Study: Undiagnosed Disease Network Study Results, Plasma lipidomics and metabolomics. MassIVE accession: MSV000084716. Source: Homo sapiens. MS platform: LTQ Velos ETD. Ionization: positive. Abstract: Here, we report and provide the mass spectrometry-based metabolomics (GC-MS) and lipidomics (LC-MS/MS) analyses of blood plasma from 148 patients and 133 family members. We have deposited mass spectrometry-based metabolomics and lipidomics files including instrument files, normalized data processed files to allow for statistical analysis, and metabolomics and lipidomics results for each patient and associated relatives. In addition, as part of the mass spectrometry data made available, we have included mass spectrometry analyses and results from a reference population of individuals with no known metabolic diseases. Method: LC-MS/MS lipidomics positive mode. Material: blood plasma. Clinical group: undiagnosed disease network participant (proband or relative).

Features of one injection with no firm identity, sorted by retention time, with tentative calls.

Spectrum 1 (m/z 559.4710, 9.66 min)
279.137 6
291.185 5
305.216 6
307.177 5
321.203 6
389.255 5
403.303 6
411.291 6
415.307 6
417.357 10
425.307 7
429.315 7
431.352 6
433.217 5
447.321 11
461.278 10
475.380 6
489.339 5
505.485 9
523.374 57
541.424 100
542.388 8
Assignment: Tentative composition C36H63O4+. This scan alone may not settle the call. Some main peaks are unassigned, so the spectrum may be mixed.

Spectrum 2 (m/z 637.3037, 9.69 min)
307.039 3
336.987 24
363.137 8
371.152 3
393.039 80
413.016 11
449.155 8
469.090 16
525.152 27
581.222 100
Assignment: Tentative composition C33H51O8P2+. This scan alone may not settle the call.

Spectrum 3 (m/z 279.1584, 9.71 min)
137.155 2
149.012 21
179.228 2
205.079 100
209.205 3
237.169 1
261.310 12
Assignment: The ion is C16H23O4+. This scan alone may not settle the call. Some main peaks are unassigned, so the spectrum may be mixed.

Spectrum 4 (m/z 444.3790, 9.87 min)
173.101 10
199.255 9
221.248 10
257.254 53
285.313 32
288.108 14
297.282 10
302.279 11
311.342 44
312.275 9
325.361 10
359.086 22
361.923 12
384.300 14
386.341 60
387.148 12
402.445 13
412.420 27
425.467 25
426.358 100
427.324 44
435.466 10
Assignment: Likely siloxane background ion. This scan alone may not settle the call.

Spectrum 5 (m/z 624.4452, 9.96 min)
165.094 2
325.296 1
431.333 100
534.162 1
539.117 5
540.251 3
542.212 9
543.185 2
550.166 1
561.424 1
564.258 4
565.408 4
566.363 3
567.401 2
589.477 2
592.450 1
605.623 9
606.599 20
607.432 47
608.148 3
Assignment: The ion is C35H62NO8+. This scan alone may not settle the call.

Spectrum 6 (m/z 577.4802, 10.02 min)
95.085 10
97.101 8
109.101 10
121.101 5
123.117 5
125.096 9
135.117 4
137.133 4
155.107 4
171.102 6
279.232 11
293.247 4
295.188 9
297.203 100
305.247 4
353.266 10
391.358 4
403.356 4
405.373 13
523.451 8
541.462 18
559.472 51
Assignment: Likely formula C36H64O5 ([M+H]+, ion C36H65O5+).
Annotated peaks: m/z 95.085 C7H11+; m/z 97.101 C7H13+; m/z 109.101 C8H13+; m/z 121.101 C9H13+; m/z 123.117 C9H15+; m/z 125.096 C8H13O+; m/z 135.117 C10H15+; m/z 171.102 C9H15O3+; m/z 279.232 C18H31O2+; m/z 293.247 C19H33O2+; m/z 405.373 C27H49O2+; m/z 523.451 C36H59O2+; m/z 541.462 C36H61O3+; m/z 559.472 C36H63O4+

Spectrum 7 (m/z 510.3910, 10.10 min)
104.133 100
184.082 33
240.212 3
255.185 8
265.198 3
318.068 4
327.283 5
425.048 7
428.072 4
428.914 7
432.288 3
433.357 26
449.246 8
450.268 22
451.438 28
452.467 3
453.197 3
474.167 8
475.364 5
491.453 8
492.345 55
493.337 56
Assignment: Tentative composition C26H57NO6P+. Some main peaks are unassigned, so the spectrum may be mixed.

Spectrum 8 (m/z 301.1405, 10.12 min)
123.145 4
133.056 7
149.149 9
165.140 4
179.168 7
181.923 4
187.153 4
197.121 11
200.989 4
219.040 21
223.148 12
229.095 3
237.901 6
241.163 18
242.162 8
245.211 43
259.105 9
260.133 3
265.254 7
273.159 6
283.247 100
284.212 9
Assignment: Tentative composition C16H22NaO4+. This scan alone may not settle the call. Some main peaks are unassigned, so the spectrum may be mixed.

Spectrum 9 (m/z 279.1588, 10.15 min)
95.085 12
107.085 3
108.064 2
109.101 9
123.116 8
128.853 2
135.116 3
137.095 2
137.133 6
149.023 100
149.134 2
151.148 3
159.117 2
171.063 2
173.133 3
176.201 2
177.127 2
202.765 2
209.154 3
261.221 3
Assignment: Likely formula C16H22O4 ([M+H]+, ion C16H23O4+).
Structure candidates for C16H22O4 [M+H]+, most likely first: Dibutyl phthalate, CCCCOC(=O)c1ccccc1C(=O)OCCCC (0.30); Diisobutyl phthalate, CC(C)COC(=O)c1ccccc1C(=O)OCC(C)C (0.07); MEHP, CCCCC(CC)COC(=O)c1ccccc1C(=O)O (0.05); other (0.58)
Annotated peaks: m/z 95.085 C7H11+; m/z 109.101 C8H13+; m/z 123.116 C9H15+; m/z 137.133 C10H17+; m/z 149.023 C8H5O3+

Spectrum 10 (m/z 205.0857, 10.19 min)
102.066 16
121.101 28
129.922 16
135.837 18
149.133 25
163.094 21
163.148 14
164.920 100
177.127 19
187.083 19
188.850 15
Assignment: Tentative composition C12H13O3+. This scan alone may not settle the call.

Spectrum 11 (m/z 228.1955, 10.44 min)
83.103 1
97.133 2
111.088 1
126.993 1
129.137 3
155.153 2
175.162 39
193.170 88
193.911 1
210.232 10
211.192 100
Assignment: Tentative composition C13H26NO2+. This scan alone may not settle the call. Some main peaks are unassigned, so the spectrum may be mixed.

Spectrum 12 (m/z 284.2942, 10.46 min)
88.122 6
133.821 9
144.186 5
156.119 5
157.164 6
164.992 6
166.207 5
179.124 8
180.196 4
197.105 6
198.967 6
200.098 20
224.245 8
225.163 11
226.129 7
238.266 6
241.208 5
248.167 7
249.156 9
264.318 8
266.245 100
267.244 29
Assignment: Tentative composition C18H38NO+.

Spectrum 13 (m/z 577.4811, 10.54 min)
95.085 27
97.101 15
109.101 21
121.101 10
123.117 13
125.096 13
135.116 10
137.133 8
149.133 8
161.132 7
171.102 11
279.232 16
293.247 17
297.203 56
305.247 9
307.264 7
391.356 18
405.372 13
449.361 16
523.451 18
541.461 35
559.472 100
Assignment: Likely formula C36H64O5 ([M+H]+, ion C36H65O5+).
Annotated peaks: m/z 95.085 C7H11+; m/z 97.101 C7H13+; m/z 109.101 C8H13+; m/z 121.101 C9H13+; m/z 123.117 C9H15+; m/z 125.096 C8H13O+; m/z 135.116 C10H15+; m/z 137.133 C10H17+; m/z 149.133 C11H17+; m/z 161.132 C12H17+; m/z 171.102 C9H15O3+; m/z 279.232 C18H31O2+; m/z 293.247 C19H33O2+; m/z 305.247 C20H33O2+; m/z 307.264 C20H35O2+; m/z 391.356 C26H47O2+; m/z 405.372 C27H49O2+; m/z 449.361 C28H49O4+; m/z 523.451 C36H59O2+; m/z 541.461 C36H61O3+; m/z 559.472 C36H63O4+

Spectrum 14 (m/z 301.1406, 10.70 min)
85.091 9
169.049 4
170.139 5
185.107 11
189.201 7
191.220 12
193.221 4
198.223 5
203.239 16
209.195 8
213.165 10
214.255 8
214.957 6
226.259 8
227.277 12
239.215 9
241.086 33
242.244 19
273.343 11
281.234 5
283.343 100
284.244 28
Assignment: Tentative composition C16H22NaO4+. Some main peaks are unassigned, so the spectrum may be mixed.

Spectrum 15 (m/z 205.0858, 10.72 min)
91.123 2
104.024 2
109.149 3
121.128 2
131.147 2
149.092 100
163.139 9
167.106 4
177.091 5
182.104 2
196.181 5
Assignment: Tentative composition C12H13O3+. Some main peaks are unassigned, so the spectrum may be mixed.

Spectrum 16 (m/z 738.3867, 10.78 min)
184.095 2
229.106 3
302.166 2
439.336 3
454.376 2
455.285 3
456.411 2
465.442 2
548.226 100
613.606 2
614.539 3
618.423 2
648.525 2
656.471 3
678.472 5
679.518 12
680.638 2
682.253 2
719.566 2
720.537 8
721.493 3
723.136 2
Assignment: Tentatively Antioxidant TH-1790, Cc1cc(C(C)(C)C)c(O)c(C)c1Cn1c(=O)n(Cc2c(C)cc(C(C)(C)C)c(O)c2C)c(=O)n(Cc2c(C)cc(C(C)(C)C)c(O)c2C)c1=O (C42H57N3O6, [M+K]+). Another ion of the same compound would help confirm this.
Annotated peaks: m/z 548.226 C29H37KN2O6+•

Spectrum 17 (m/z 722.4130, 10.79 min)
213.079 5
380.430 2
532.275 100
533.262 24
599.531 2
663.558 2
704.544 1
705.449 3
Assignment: Tentative composition C42H57N3NaO6+. This scan alone may not settle the call.

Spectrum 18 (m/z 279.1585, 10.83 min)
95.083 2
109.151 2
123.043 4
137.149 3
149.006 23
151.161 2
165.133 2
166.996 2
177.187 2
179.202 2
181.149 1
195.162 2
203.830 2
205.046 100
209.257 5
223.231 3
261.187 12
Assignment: The ion is C16H23O4+. This scan alone may not settle the call. Some main peaks are unassigned, so the spectrum may be mixed.

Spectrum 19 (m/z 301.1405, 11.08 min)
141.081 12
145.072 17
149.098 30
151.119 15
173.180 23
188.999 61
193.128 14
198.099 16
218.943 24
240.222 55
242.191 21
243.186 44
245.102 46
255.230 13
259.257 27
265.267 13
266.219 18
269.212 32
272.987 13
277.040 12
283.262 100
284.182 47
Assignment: Tentative composition C16H22NaO4+. This scan alone may not settle the call. Some main peaks are unassigned, so the spectrum may be mixed.

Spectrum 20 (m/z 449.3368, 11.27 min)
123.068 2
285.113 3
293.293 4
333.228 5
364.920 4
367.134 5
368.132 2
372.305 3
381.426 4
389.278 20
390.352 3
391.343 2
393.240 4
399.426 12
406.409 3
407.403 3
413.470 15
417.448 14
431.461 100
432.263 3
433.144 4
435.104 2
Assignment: The ion is C26H45N2O4+. This scan alone may not settle the call. Some main peaks are unassigned, so the spectrum may be mixed.

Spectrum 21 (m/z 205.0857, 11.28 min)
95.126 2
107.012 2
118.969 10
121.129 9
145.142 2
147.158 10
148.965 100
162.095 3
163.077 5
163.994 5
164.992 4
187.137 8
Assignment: The ion is C12H13O3+. This scan alone may not settle the call. Some main peaks are unassigned, so the spectrum may be mixed.

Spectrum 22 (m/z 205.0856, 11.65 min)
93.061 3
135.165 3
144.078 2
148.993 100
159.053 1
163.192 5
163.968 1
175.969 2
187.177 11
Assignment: The ion is C12H13O3+. This scan alone may not settle the call. Some main peaks are unassigned, so the spectrum may be mixed.
